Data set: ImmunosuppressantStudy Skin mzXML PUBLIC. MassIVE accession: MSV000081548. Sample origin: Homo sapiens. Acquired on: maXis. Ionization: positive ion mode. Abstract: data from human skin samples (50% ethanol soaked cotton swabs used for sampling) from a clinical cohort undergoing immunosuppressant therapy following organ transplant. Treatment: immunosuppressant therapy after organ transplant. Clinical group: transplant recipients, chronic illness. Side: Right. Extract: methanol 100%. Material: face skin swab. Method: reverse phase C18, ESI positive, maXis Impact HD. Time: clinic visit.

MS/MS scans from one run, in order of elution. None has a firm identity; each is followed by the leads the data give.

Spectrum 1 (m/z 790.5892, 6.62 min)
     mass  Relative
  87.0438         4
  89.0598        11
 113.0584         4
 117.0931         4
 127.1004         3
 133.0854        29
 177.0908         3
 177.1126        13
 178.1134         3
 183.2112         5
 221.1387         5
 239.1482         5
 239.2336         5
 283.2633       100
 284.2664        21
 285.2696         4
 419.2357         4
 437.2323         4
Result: [M+NH4]+ of C39H80O14; a weak lead is CCCCCCCCCCCCCOCCOCCOCCOCCOCCOCCOCCOCCOCCOCCOCCOCCOCCO or something close to it.
Structure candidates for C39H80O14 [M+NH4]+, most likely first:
- CCCCCCCCCCCCCOCCOCCOCCOCCOCCOCCOCCOCCOCCOCCOCCOCCOCCO, p=41%
- CC(C)CCCCCCCCCCOCCOCCOCCOCCOCCOCCOCCOCCOCCOCCOCCOCCOCCO, p=5%
- other, p=54%

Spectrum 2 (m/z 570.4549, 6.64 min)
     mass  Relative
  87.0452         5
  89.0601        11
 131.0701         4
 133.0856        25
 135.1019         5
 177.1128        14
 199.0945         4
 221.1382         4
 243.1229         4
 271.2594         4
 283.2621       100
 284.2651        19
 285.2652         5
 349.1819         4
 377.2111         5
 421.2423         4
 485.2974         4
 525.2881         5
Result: Likely formula C29H60O9 ([M+NH4]+, ion C29H64NO9+). Likely class: Organooxygen compounds. This scan alone may not settle the call.
Structure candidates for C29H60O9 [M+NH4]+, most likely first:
- CCCCCCCCCCCCCOCCOCCOCCOCCOCCOCCOCCOCCO, p=31%
- CC(C)CCCCCCCCCCOCCOCCOCCOCCOCCOCCOCCOCCO, p=4%
- CCCCCCCCOCCOCCOCCOCCOCCOCCOCCOCCOCCCCC, p=3%
- CCCCCCCOCCOCCOCCOCCOCCOCCOCCOCCOCCCCCC, p=3%
- other, p=59%

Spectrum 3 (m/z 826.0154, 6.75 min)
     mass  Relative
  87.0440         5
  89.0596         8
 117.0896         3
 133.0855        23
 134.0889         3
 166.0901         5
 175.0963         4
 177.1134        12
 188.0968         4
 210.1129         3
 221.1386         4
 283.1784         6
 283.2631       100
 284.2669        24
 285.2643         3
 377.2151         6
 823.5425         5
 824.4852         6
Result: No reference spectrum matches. No formula scored well. Small ions: 89.0596 C4H9O2+, 87.0440 C4H7O2+.

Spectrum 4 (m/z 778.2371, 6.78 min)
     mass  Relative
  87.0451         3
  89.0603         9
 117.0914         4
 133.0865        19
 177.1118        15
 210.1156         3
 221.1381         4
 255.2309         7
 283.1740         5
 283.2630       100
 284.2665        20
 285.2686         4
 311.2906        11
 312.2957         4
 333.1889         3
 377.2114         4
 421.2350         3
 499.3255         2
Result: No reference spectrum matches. No formula scored well. Small ions: 89.0603 C4H9O2+.

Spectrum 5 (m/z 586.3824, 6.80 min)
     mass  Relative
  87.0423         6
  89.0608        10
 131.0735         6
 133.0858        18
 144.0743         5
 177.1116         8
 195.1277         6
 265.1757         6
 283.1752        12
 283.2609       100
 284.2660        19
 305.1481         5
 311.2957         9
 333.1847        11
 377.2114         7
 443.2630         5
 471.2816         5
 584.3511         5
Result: Ion formula probably C27H56NO12+. The call may need more than this one scan.

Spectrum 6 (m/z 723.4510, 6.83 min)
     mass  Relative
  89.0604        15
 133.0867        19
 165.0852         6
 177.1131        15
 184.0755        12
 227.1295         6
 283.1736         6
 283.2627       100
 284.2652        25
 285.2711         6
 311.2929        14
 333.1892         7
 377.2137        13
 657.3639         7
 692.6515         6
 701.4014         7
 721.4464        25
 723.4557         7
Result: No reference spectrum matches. No formula scored well. Small ions: 89.0604 C4H9O2+.

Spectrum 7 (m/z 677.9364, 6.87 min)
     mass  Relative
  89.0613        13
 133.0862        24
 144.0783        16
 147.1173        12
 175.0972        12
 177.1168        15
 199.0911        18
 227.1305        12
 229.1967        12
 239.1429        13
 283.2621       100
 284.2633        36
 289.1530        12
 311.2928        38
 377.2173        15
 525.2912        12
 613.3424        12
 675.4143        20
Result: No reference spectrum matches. No formula scored well. Small ions: 147.1173 C11H15+.

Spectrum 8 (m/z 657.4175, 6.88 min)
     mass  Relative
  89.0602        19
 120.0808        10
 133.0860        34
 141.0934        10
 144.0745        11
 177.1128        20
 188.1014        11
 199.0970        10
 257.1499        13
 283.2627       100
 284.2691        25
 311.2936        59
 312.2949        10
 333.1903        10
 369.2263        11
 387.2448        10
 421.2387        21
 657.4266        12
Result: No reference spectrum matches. No formula scored well. Small ions: 120.0808 C8H10N+, 89.0602 C4H9O2+. Often a marker: 89.0602 (polyethylene glycol unit); isomers are possible.

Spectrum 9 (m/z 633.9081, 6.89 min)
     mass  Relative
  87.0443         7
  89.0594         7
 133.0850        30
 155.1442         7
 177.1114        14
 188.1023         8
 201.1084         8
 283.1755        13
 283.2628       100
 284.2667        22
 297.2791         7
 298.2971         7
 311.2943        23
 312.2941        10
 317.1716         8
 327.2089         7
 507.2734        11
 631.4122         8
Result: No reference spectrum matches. No formula scored well. Small ions: 89.0594 C4H9O2+, 87.0443 C4H7O2+.

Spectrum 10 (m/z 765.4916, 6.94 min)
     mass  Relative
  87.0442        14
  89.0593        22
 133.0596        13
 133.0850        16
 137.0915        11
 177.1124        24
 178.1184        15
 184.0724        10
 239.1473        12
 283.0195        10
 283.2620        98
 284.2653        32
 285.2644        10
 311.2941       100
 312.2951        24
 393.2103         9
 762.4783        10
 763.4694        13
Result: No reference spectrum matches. No formula scored well. Small ions: 89.0593 C4H9O2+, 87.0442 C4H7O2+. Often a marker: 89.0593 (polyethylene glycol unit); isomers are possible.

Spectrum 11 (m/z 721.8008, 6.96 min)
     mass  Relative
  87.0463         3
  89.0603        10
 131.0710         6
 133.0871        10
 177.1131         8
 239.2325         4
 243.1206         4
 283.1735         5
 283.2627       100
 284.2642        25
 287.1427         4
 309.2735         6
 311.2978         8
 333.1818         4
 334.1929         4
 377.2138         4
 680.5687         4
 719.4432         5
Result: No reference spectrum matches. No formula scored well. Small ions: 131.0710 C6H11O3+, 89.0603 C4H9O2+.

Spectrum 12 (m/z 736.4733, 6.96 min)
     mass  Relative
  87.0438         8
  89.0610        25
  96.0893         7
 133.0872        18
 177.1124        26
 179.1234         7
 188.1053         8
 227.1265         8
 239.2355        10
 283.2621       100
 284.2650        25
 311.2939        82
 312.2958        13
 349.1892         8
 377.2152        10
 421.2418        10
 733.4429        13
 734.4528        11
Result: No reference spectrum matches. No formula scored well. Small ions: 87.0438 C4H7O2+.

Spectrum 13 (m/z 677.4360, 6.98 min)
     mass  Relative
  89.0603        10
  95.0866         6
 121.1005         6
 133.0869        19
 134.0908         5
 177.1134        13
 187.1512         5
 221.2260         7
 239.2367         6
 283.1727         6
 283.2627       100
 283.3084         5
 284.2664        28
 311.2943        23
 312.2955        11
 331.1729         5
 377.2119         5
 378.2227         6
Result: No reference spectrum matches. No formula scored well. Small ions: 121.1005 C9H13+, 95.0866 C7H11+, 89.0603 C4H9O2+.

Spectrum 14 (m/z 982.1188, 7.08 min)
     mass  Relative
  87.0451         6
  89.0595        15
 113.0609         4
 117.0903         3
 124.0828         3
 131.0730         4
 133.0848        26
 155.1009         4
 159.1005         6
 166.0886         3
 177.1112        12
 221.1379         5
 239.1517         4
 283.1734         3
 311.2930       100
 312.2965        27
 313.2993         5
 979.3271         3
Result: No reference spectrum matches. No formula scored well. Small ions: 89.0595 C4H9O2+, 87.0451 C4H7O2+.

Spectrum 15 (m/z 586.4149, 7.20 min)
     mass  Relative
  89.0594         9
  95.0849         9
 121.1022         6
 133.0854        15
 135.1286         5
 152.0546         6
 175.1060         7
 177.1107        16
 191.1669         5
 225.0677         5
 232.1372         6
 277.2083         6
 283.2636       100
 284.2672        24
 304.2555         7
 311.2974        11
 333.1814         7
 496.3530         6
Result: Ion formula probably C28H60NO11+. The call may need more than this one scan.
Structure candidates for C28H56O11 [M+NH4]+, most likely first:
- CCCCCCCCCC(=O)OCCOCCOCCOCCOCCOCCOCCOCCOCCO, p=39%
- other, p=61%
